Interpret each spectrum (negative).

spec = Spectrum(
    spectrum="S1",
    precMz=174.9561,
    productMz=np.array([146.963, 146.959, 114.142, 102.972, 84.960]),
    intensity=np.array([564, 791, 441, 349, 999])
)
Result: Best ion formula, uncertain: CH5O6P2-. Much of the strong signal is not assigned to this ion. RT = 316 s Energy setting: 15.

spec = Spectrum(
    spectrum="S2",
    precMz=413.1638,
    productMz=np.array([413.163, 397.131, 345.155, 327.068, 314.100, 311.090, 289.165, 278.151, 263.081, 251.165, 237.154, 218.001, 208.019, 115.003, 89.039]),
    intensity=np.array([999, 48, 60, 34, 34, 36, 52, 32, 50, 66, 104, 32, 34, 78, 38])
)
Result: Best ion formula, uncertain: C20H29O7S-. A better scan would help confirm this. (p = 0.81). RT = 317 s Energy setting: 15.
Peak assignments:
- 89.039 = C7H5-
- 115.003 = C4H3O4-
- 251.165 = C15H23O3-
- 397.131 = C19H25O7S- (loss of CH4)
- 413.163 = precursor

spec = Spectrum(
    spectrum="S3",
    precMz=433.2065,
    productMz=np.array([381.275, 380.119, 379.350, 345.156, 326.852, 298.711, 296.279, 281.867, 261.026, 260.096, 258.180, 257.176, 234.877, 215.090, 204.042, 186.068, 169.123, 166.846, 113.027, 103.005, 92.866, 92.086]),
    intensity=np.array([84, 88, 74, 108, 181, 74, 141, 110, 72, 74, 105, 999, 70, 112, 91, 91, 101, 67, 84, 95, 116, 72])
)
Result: Best ion formula, uncertain: C20H33O10-. The call may need more than this one scan. (p = 0.72). RT = 318 s Energy setting: 15.
Peak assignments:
- 169.123 = C10H17O2-
- 257.176 = C14H25O4-
- 261.026 = C9H9O9-
- 345.156 = C16H25O8- (loss of C4H8O2)

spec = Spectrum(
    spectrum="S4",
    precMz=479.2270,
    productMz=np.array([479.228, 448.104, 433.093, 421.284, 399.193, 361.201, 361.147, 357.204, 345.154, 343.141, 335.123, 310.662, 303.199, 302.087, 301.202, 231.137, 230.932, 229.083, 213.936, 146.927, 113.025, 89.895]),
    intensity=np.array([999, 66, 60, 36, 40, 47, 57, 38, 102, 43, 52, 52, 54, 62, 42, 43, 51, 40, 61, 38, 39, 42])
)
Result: Unknown. RT = 321 s Energy setting: 15.

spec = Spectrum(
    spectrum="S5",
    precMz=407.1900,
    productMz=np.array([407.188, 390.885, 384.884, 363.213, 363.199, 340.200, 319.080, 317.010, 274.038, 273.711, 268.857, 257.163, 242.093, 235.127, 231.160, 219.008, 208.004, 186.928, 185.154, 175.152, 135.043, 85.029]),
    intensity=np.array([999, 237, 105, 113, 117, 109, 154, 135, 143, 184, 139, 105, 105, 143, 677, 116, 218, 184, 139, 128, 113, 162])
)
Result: Losses from the precursor: CO2 to 363.199, C6H8O6 to 231.160. RT = 326 s Energy setting: 15.

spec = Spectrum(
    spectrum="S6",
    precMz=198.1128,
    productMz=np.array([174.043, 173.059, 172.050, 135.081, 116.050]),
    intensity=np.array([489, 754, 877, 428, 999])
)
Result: Best ion formula, uncertain: C10H16NO3-. Much of the strong signal is not assigned to this ion. RT = 328 s Energy setting: 15.

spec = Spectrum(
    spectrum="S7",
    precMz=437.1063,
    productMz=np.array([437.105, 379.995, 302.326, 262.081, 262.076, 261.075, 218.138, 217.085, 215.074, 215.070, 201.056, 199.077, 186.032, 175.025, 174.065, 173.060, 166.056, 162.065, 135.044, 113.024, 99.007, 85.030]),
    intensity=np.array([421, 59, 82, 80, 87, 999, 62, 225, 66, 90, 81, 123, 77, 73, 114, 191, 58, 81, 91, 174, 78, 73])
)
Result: Best ion formula, uncertain: C20H21O11-. A better scan would help confirm this. (p = 0.70). RT = 330 s Energy setting: 15.
Peak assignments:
- 85.030 = C4H5O2-
- 113.024 = C5H5O3-
- 135.044 = C8H7O2-
- 173.060 = C11H9O2-
- 175.025 = C6H7O6-
- 199.077 = C13H11O2-
- 201.056 = C12H9O3-
- 217.085 = C13H13O3-
- 261.075 = C14H13O5-
- 437.105 = precursor

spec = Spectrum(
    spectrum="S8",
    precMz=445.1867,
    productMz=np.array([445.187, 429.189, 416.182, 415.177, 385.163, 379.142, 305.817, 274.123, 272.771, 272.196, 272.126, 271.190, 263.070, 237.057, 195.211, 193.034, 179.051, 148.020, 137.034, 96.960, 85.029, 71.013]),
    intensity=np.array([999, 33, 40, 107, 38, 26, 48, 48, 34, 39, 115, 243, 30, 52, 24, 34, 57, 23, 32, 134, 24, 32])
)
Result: Losses from the precursor: CH2O to 415.177. RT = 330 s Energy setting: 15.

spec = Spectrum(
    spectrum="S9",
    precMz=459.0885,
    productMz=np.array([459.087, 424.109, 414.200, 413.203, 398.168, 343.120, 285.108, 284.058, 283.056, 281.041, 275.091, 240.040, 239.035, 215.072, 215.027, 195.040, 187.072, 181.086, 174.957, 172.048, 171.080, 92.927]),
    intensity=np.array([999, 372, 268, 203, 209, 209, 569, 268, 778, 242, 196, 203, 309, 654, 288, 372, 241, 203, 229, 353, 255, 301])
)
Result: Losses from the precursor: C6H8O6 to 283.056. RT = 331 s Energy setting: 15.

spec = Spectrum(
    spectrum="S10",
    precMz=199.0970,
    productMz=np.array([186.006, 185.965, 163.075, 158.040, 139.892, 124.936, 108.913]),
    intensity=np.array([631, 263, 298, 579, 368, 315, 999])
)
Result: Best ion formula, uncertain: C10H15O4-. A better scan would help confirm this. Much of the strong signal is not assigned to this ion. RT = 333 s Energy setting: 15.

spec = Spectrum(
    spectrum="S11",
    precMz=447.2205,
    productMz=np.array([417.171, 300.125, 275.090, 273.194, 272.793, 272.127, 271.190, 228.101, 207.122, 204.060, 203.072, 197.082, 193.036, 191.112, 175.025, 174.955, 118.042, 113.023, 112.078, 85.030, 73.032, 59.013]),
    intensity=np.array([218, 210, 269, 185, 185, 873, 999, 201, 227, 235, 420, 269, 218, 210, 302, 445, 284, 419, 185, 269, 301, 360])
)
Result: Losses from the precursor: C6H8O6 to 271.190. RT = 333 s Energy setting: 15.

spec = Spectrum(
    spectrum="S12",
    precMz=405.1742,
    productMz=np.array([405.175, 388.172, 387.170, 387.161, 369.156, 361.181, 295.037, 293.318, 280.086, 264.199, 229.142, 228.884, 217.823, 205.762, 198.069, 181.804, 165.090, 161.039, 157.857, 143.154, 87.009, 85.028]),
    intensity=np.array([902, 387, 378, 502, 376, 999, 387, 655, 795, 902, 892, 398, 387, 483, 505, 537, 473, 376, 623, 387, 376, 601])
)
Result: Losses from the precursor: 2 H2O to 369.156, C6H8O6 to 229.142. RT = 334 s Energy setting: 15.

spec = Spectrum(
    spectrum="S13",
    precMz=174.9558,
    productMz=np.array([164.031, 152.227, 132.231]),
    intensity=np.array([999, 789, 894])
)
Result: Best ion formula, uncertain: CH5O6P2-. A better scan would help confirm this. Much of the strong signal is not assigned to this ion. RT = 336 s Energy setting: 15.

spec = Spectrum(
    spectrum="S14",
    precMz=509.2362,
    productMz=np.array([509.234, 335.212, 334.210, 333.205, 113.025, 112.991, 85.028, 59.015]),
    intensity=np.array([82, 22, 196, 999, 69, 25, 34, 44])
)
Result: Losses from the precursor: C6H8O6 to 333.205. RT = 336 s Energy setting: 15.

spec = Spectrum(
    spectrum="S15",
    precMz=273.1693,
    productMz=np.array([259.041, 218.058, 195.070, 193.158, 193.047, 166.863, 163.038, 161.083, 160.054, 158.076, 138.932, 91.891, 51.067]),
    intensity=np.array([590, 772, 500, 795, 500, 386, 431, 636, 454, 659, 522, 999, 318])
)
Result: The ion is C14H25O5-. A better scan would help confirm this. Much of the strong signal is not assigned to this ion. RT = 337 s Energy setting: 15.

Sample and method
Instrument: Waters SYNAPT G2-S
